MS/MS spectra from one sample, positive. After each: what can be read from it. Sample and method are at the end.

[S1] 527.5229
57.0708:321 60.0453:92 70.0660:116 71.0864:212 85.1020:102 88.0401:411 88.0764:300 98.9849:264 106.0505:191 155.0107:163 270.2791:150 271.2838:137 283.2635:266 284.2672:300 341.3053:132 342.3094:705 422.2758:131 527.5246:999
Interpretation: Tentative composition C33H68NO3+. What was isolated is the M+1 isotope of that ion. Eluted at 221 s.

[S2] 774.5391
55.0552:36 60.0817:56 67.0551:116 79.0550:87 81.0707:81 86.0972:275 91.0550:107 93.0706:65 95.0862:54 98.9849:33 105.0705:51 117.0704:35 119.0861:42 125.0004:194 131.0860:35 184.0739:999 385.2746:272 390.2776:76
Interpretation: Tentative composition C45H77NO7P+. A better scan would help confirm this. Estimated probability 0.83. Eluted at 222 s.
Peak formulas, by exact mass: 60.0817 = C3H10N+; 67.0551 = C5H7+; 79.0550 = C6H7+; 81.0707 = C6H9+; 86.0972 = C5H12N+; 91.0550 = C7H7+; 93.0706 = C7H9+; 95.0862 = C7H11+; 105.0705 = C8H9+; 119.0861 = C9H11+; 125.0004 = C2H6O4P+; 184.0739 = C5H15NO4P+; 390.2776 = C20H41NO4P+

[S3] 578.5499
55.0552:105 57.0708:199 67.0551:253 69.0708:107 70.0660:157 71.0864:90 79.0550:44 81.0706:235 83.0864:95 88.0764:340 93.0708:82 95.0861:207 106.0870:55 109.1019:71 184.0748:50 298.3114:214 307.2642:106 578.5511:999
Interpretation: Ion C37H72NO3+, likely [M]+ of C37H72NO3; structure open. Estimated probability 0.78. Eluted at 223 s.
Ranked candidates for C37H72NO3 [M]+: CCCCCC=CCC=CCCCCCCCC(=O)OCC[N+](C)(CCO)CCCCCCCCCCCCCC (in silico): 0.15; not listed: 0.85
Peak formulas, by exact mass: 55.0552 = C4H7+; 57.0708 = C4H9+; 67.0551 = C5H7+; 69.0708 = C5H9+; 70.0660 = C4H8N+; 71.0864 = C5H11+; 79.0550 = C6H7+; 81.0706 = C6H9+; 83.0864 = C6H11+; 88.0764 = C4H10NO+; 93.0708 = C7H9+; 95.0861 = C7H11+; 106.0870 = C4H12NO2+; 109.1019 = C8H13+; 298.3114 = C19H40NO+; 307.2642 = C20H35O2+; 578.5511 = C37H72NO3+ (precursor)

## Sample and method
Species: Mus musculus
Instrument: Q Exactive Plus
Health: healthy
Extract: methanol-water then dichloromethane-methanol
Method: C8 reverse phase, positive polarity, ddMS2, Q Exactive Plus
Treatment: uninfected control
Latitude and longitude as deposited: 35.19 N, 97.44 W
Material: lung tissue
Title: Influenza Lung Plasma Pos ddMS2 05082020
